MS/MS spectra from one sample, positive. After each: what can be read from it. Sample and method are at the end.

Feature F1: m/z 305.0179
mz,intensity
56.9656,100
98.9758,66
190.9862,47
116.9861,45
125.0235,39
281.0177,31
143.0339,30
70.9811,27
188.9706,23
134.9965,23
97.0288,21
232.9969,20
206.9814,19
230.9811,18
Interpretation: Probably not a sample metabolite as such: calcium adduct ion, CaC9H13O9+. CE 27.5.

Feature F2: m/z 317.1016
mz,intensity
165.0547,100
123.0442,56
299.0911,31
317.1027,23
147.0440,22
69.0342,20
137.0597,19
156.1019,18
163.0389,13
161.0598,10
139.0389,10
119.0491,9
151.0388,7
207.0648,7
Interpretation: Peaks explained: 299.0911 C17H15O5+, 165.0547 C9H9O3+, 123.0442 C7H7O2+. C17H17O6+; most likely C17H16O6 as [M+H]+. No structure assigned. CE 27.5.

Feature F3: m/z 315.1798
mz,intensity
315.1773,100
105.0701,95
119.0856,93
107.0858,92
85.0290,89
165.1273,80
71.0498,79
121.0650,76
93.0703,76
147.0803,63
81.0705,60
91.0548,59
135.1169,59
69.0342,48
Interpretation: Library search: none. Candidate ion formulas, none certain: C16H27O6+ (score 0.69, explains 77%). Top candidate: [M+H]+ of C16H26O6. If C16H27O6+: peaks explained: 119.0856 C9H11+, 107.0858 C8H11+, 105.0701 C8H9+. Precursor loses C6H12O6 to 135.1169. CE 27.5.

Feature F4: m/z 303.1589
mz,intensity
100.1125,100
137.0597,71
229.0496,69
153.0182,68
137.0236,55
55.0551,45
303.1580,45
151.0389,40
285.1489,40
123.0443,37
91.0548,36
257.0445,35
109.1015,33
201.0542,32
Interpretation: C18H23O4+; most likely C18H22O4 as [M+H]+. No structure assigned. CE 27.5.
Chance of each structure for C18H22O4 [M+H]+: Nordihydroguaiaretic acid, CC(Cc1ccc(O)c(O)c1)C(C)Cc1ccc(O)c(O)c1, p=0.46; CC(C)=CCCC1(C)C=Cc2c(cc(C)c(C(=O)O)c2O)O1, p=0.05; prosolanapyrone III, CC=CC=CCCCCC=Cc1cc(OC)c(C=O)c(=O)o1, p=0.05; CC(C)=CCC1(CC=C(C)C)Oc2cc(O)cc(O)c2C1=O, p=0.05; CC1=CC2c3c(cc(C)c(C(=O)O)c3O)OC(C)(C)C2CC1, p=0.05; something else, p=0.34

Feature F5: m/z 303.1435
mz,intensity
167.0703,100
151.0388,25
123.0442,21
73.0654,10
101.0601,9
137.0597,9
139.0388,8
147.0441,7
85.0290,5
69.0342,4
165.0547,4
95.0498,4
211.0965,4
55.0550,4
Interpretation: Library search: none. Candidate ion formulas, none certain: C14H23O7+ (score 0.80, explains 81%). Top candidate: [M+H]+ of C14H22O7. If C14H23O7+: main product ions: 167.0703 C9H11O3+, 151.0388 C8H7O3+, 137.0597 C8H9O2+, 123.0442 C7H7O2+, 101.0601 C5H9O2+, 73.0654 C4H9O+. CE 27.5.

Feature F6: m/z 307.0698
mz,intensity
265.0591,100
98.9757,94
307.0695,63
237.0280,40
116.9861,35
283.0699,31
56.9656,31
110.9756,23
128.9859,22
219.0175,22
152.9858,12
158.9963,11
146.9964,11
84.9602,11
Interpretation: Probably not a sample metabolite as such: calcium adduct ion, CaC10H19O8+. CE 27.5.

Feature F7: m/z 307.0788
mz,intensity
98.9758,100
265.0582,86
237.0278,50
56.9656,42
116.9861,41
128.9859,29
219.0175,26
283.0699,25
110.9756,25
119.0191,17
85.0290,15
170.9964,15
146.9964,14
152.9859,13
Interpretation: Probably not a sample metabolite as such: calcium adduct ion, CaC7H20N2O7Na+. CE 27.5.

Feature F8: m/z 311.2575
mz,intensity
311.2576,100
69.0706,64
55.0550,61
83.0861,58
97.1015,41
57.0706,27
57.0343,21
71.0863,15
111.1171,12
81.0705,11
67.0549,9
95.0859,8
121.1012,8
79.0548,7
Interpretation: Peaks explained: 97.1015 C7H13+, 83.0861 C6H11+, 69.0706 C5H9+, 57.0706 C4H9+, 57.0343 C3H5O+, 55.0550 C4H7+. Tentatively the lipid MG 16:1 (C19H36O4, [M+H-H2O]+). CE 27.5.

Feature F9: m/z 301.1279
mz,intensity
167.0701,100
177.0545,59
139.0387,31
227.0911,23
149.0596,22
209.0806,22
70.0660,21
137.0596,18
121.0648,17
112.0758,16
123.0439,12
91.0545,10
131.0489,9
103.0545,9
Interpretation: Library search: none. Formula: undetermined. Precursor loses C6H12O6 to 121.0648. Low-mass fragments fit 139.0387 C7H7O3+, 123.0439 C7H7O2+, 121.0648 C8H9O+, 112.0758 C6H10NO+, 91.0545 C7H7+. CE 27.5.

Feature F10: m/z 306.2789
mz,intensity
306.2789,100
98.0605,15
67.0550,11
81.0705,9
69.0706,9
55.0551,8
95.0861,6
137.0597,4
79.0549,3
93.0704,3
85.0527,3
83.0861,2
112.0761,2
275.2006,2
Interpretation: Main product ions: 98.0605 C5H8NO+, 81.0705 C6H9+, 69.0706 C5H9+, 67.0550 C5H7+. C20H36NO+; most likely C20H35NO as [M+H]+. No structure assigned. CE 27.5.
Chance of each structure for C20H35NO [M+H]+: 2-[(8Z,11Z)-heptadeca-8,11-dienyl]-4,5-dihydro-1,3-oxazole, CCCCCC=CCC=CCCCCCCCC1=NCCO1, p=0.49; something else, p=0.51

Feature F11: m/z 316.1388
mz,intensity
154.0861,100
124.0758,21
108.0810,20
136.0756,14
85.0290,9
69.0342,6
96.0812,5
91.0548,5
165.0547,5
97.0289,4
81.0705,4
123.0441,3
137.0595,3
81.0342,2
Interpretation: Main product ions: 154.0861 C8H12NO2+, 124.0758 C7H10NO+. C14H22NO7+; most likely C14H21NO7 as [M+H]+. No structure assigned. CE 27.5.

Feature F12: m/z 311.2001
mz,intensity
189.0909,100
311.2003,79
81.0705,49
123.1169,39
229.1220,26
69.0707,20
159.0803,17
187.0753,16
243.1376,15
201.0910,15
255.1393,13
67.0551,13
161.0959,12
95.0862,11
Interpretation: Peaks explained: 229.1220 C15H17O2+, 189.0909 C12H13O2+, 159.0803 C11H11O+, 123.1169 C9H15+, 81.0705 C6H9+, 69.0707 C5H9+. C21H27O2+; most likely C21H26O2 as [M+H]+. No structure assigned. CE 27.5.
Chance of each structure for C21H26O2 [M+H]+: C#CCCCc1cc(O)c(C2C=C(C)CCC2C(=C)C)c(O)c1, p=0.21; CC(C)=CCCC(C)=CCc1cccc2oc(C)c(C)c(=O)c12, p=0.03; something else, p=0.76

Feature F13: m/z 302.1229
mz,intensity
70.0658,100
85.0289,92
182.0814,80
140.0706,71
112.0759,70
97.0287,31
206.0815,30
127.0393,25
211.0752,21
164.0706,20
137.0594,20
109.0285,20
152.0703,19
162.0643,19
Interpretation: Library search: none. Formula: undetermined. Precursor loses C6H10O5 to 140.0706. Low-mass fragments fit 140.0706 C7H10NO2+, 127.0393 C6H7O3+, 112.0759 C6H10NO+, 97.0287 C5H5O2+, 85.0289 C4H5O2+. CE 27.5.

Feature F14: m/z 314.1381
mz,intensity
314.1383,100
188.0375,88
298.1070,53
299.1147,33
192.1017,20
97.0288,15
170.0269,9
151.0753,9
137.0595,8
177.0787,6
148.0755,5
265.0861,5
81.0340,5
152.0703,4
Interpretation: Best ion formula, uncertain: C18H20NO4+. CE 27.5.
Chance of each structure: COc1ccc(CC2=[N+](C)CCc3cc(O)c(O)cc32)cc1O as [M]+, p=0.08; COc1ccc(CC2=NCCc3cc(O)c(O)cc32)cc1OC as [M+H]+, p=0.03; something else, p=0.89

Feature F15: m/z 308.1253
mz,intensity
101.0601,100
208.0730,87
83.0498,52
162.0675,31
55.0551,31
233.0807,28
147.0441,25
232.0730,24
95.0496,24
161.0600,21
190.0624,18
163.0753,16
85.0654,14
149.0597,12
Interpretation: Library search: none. Formula: undetermined. Precursor loses C6H10O4 to 162.0675. Low-mass fragments fit 101.0601 C5H9O2+, 95.0496 C6H7O+, 85.0654 C5H9O+. CE 27.5.

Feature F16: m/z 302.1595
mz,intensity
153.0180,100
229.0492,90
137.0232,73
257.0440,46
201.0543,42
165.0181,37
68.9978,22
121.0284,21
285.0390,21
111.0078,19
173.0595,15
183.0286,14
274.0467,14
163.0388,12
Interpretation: Best ion formula, uncertain: C14H24NO6+. CE 27.5.

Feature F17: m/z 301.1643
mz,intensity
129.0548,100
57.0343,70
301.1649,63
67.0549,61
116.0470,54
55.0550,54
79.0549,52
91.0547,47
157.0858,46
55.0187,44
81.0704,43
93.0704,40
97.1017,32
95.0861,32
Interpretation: C15H25O6+; most likely C15H24O6 as [M+H]+. No structure assigned. CE 27.5.
Chance of each structure for C15H24O6 [M+H]+: bis(oxiran-2-ylmethyl) nonanedioate, O=C(CCCCCCCC(=O)OCC1CO1)OCC1CO1, p=0.49; 2-[[2,3-bis(oxiran-2-ylmethoxy)cyclohexyl]oxymethyl]oxirane, C1CC(OCC2CO2)C(OCC2CO2)C(OCC2CO2)C1, p=0.05; something else, p=0.46

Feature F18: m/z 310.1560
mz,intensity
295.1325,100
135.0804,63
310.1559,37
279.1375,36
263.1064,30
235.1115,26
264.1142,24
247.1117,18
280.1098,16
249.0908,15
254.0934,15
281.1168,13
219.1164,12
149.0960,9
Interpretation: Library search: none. Formula: undetermined. Precursor loses C2H6O to 264.1142, C4H8 to 254.0934. Low-mass fragments fit 149.0960 C10H13O+, 135.0804 C9H11O+. CE 27.5.

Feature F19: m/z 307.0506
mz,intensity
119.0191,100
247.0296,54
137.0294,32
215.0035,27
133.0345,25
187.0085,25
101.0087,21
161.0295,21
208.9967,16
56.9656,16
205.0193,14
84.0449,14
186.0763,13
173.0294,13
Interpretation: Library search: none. Formula: undetermined. Precursor loses C2H4O2 to 247.0296. Low-mass fragments fit 84.0449 C4H6NO+. CE 27.5.

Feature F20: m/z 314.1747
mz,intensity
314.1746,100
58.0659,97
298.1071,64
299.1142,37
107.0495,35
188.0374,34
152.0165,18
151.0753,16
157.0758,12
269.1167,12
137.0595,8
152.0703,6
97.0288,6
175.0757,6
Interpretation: Peaks explained: 151.0753 C9H11O2+, 107.0495 C7H7O+, 58.0659 C3H8N+. C19H24NO3+; most likely C19H24NO3 as [M]+. No structure assigned. CE 27.5.

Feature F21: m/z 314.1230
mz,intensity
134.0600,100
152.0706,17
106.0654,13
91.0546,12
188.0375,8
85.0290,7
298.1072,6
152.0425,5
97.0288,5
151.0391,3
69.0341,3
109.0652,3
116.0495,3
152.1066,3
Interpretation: Fragment formulas: 152.0706 C8H10NO2+, 134.0600 C8H8NO+, 106.0654 C7H8N+, 91.0546 C7H7+. [M+H]+ of C14H19NO7; a weak lead is CNc1ccccc1C(=O)OC1OC(CO)C(O)C(O)C1O or something close to it. CE 27.5.
Chance of each structure for C14H19NO7 [M+H]+: CNc1ccccc1C(=O)OC1OC(CO)C(O)C(O)C1O, p=0.39; something else, p=0.61

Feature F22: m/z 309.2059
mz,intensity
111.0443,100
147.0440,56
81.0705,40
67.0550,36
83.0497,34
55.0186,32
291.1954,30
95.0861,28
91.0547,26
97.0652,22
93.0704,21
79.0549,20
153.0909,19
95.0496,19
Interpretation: Assigned ions: 147.0440 C9H7O2+, 111.0443 C6H7O2+, 83.0497 C5H7O+, 81.0705 C6H9+, 67.0550 C5H7+, 55.0186 C3H3O+. Tentatively the lipid FA 18:4;O2 (C18H28O4, [M+H]+). CE 27.5.

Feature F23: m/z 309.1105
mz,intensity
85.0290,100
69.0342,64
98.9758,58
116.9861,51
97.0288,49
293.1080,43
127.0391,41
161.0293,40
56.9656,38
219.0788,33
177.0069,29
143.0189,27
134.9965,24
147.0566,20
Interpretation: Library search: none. Formula: undetermined. Low-mass fragments fit 127.0391 C6H7O3+, 97.0288 C5H5O2+, 85.0290 C4H5O2+. CE 27.5.

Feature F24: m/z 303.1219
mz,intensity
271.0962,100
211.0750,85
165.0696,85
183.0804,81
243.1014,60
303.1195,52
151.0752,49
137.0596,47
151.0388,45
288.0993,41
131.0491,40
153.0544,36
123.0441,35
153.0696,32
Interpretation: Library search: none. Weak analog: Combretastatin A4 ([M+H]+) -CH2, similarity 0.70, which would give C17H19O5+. Candidate ion formulas, none certain: C17H19O5+ (score 0.86, explains 100%). If C17H19O5+: fragments: 271.0962 C16H15O4+, 211.0750 C14H11O2+, 183.0804 C13H11O+, 165.0696 C13H9+. Precursor loses CH4O to 271.0962, C2H4O2 to 243.1014. CE 27.5.

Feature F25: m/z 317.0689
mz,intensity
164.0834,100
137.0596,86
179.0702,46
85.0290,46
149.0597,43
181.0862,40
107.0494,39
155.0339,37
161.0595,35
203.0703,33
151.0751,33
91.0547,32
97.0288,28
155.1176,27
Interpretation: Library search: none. Formula: undetermined. Low-mass fragments fit 155.0339 C7H7O4+, 107.0494 C7H7O+, 97.0288 C5H5O2+, 91.0547 C7H7+, 85.0290 C4H5O2+. Often a marker: 91.0547 (benzyl or tropylium); isomers are possible. CE 27.5.

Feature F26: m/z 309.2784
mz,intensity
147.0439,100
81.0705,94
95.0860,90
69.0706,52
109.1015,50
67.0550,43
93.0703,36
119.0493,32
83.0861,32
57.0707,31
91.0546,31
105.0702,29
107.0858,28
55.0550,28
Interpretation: Fragments: 109.1015 C8H13+, 95.0860 C7H11+, 81.0705 C6H9+, 69.0706 C5H9+. The ion is C20H37O2+. CE 27.5.

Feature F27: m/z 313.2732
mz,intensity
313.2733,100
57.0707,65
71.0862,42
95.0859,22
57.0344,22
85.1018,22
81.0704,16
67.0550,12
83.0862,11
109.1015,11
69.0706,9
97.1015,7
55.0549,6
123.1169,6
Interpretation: Fragment formulas: 95.0859 C7H11+, 71.0862 C5H11+, 57.0707 C4H9+, 57.0344 C3H5O+. Probably MG 16:0, C19H38O4, as [M+H-H2O]+. CE 27.5.

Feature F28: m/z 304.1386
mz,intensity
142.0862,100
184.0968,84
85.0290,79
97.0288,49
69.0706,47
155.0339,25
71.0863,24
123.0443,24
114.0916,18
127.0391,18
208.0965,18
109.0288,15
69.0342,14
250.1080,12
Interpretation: Main product ions: 184.0968 C9H14NO3+, 155.0339 C7H7O4+, 142.0862 C7H12NO2+, 97.0288 C5H5O2+, 85.0290 C4H5O2+, 69.0706 C5H9+. C13H22NO7+; most likely C13H21NO7 as [M+H]+. No structure assigned. CE 27.5.

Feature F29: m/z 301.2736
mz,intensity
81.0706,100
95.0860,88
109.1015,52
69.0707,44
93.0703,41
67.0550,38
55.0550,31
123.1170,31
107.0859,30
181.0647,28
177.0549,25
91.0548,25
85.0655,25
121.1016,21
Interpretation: C18H37O3+; most likely C18H36O3 as [M+H]+. No structure assigned. CE 27.5.

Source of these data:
Source given for the study: Cinnamomum camphora
MS platform: Q Exactive
Dataset: Reference metabolome of Cinnamomum camphora, several tissues, redundant spectra removed
